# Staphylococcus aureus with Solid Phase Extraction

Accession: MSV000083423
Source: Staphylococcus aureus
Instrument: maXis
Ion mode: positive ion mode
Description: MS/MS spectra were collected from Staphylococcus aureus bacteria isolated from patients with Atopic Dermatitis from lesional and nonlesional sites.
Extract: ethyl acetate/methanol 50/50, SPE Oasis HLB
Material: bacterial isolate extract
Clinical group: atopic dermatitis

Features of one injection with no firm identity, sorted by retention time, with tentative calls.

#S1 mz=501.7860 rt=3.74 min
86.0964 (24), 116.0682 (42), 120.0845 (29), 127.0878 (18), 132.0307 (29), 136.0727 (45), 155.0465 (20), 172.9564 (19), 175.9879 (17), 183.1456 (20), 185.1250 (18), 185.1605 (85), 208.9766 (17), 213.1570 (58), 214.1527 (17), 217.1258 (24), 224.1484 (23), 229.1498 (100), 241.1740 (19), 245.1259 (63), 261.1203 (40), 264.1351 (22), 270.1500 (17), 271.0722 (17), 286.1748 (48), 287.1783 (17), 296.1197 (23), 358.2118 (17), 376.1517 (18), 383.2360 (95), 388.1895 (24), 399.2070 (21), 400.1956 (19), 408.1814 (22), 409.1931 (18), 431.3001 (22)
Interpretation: Low-mass fragments fit 127.0878 C6H11N2O+, 86.0964 C5H12N+.

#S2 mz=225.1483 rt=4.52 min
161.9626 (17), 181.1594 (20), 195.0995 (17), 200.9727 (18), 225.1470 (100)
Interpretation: Tentative composition C13H21O3+.
Assigned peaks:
  225.1470: C13H21O3+ (precursor)
  195.0995: C11H15O3+
  181.1594: C12H21O+

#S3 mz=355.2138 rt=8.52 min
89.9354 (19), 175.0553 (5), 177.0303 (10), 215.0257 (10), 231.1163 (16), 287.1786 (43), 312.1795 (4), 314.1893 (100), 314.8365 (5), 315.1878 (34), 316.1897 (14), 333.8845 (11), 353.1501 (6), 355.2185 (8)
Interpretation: Candidate ion formulas, none certain: C25H27N2+, score 0.25.

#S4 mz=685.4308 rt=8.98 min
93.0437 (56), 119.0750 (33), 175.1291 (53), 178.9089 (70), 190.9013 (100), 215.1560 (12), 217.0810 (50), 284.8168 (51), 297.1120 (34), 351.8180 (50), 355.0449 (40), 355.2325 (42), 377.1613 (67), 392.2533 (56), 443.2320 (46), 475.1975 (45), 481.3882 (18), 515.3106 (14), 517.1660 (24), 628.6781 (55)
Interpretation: Tentative composition C42H63NaO4P+. This ion alone may not settle the call. Some main peaks are unassigned, so the spectrum may be mixed.

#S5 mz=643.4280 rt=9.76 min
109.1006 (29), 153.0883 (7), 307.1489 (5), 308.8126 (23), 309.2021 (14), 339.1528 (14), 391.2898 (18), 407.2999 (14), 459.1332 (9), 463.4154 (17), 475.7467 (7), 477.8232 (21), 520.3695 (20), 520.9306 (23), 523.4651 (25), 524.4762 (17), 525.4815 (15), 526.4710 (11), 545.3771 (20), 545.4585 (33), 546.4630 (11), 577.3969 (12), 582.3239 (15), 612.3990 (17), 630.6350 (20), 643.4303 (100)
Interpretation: Tentative composition C33H65NaO8P+.
